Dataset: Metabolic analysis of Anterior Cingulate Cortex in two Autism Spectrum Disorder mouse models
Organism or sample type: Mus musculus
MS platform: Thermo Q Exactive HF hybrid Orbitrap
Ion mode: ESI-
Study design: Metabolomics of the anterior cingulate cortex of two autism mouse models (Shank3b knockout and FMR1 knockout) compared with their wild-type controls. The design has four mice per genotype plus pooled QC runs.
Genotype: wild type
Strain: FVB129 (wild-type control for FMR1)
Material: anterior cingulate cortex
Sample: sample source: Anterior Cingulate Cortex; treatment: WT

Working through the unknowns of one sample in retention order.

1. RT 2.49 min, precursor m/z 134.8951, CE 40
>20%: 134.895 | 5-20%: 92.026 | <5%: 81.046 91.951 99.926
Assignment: Likely inorganic or metal-containing ion. This scan alone may not settle the call.

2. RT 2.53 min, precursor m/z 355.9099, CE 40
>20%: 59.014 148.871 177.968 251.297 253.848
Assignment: Likely inorganic or metal-containing ion. This scan alone may not settle the call.

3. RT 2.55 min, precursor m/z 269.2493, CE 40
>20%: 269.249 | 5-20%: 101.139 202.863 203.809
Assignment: The ion is C17H33O2-.

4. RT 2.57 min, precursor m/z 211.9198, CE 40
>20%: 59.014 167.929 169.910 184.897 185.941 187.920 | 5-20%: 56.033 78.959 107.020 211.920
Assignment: Likely inorganic or metal-containing ion.

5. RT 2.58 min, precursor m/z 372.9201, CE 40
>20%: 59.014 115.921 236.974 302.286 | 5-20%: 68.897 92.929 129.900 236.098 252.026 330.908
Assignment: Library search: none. No formula scored well. Neutral losses: C2H2O to 330.908.

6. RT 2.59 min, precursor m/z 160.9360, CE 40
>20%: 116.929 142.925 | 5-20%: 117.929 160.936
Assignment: Likely inorganic or metal-containing ion.

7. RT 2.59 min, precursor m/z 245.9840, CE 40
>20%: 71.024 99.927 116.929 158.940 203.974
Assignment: Likely inorganic or metal-containing ion.

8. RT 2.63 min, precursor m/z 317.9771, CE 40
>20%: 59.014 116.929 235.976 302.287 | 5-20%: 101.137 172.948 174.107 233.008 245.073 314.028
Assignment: Probably not a sample metabolite as such: salt cluster ion, C6H11NO8PNaK-.

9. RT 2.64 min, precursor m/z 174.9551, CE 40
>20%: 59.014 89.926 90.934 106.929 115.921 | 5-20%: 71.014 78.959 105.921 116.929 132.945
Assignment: Likely inorganic or metal-containing ion.

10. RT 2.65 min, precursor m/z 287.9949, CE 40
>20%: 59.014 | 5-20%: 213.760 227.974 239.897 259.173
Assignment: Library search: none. Tentative formulas, best first: C8H8N3O5P2-, score 0.12. Neutral losses: C2H4O2 to 227.974.

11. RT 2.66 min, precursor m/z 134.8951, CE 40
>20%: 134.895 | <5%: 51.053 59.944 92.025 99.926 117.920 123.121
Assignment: Likely inorganic or metal-containing ion.

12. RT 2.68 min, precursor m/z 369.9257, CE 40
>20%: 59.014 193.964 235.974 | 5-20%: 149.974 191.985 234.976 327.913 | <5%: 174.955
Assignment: Likely inorganic or metal-containing ion.

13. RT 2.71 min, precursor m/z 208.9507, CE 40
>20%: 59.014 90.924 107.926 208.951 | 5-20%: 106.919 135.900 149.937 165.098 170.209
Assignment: Likely inorganic or metal-containing ion.

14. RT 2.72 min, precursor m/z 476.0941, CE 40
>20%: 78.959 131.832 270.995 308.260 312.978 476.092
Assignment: Likely inorganic or metal-containing ion.

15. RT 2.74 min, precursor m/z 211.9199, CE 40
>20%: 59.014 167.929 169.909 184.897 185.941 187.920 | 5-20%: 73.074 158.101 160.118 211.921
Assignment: Likely inorganic or metal-containing ion.

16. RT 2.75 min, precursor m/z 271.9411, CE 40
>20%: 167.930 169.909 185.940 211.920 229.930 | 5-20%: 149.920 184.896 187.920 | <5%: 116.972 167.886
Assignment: Likely inorganic or metal-containing ion.

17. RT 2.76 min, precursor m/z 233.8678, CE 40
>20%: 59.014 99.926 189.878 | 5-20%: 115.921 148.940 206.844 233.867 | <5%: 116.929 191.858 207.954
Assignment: Likely inorganic or metal-containing ion.

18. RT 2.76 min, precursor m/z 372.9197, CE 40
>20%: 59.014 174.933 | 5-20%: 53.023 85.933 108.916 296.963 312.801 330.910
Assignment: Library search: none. No formula scored well. Neutral losses: C2H2O to 330.910.

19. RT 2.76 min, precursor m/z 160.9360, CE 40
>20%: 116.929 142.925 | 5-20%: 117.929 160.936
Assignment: Likely inorganic or metal-containing ion.

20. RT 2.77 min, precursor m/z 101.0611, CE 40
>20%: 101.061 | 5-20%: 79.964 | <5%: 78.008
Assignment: The ion is C5H9O2-. This scan alone may not settle the call.

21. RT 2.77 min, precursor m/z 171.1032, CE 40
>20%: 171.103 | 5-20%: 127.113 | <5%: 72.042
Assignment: The ion is C9H15O3-. This scan alone may not settle the call.
Peaks:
  127.113 = C8H15O- (CO2 lost)
  171.103 = C9H15O3- (precursor)

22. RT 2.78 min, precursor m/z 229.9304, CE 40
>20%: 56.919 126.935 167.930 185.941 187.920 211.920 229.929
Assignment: Likely inorganic or metal-containing ion.

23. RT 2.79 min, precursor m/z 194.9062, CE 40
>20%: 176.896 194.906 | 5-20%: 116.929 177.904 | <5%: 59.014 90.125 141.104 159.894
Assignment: Likely inorganic or metal-containing ion.

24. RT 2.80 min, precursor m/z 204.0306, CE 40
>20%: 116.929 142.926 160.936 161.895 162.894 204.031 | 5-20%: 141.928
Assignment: Likely inorganic or metal-containing ion.

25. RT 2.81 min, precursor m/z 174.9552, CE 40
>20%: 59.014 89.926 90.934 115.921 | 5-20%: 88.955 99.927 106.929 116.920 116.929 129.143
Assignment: Likely inorganic or metal-containing ion.

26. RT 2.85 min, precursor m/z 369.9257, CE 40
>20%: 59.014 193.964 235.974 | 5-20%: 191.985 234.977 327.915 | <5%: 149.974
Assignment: Likely inorganic or metal-containing ion.

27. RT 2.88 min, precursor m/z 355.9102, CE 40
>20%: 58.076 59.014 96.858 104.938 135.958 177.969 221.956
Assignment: Likely inorganic or metal-containing ion. This scan alone may not settle the call.

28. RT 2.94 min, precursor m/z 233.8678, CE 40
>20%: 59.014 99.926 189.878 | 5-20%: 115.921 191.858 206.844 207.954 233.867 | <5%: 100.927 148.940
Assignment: Likely inorganic or metal-containing ion.

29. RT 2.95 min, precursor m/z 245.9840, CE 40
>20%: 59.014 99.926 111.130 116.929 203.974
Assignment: Likely metal adduct ion.

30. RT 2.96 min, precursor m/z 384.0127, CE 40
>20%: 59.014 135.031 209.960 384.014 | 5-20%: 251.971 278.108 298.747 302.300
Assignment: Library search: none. No formula scored well. Neutral losses: C5H8O4 to 251.971.
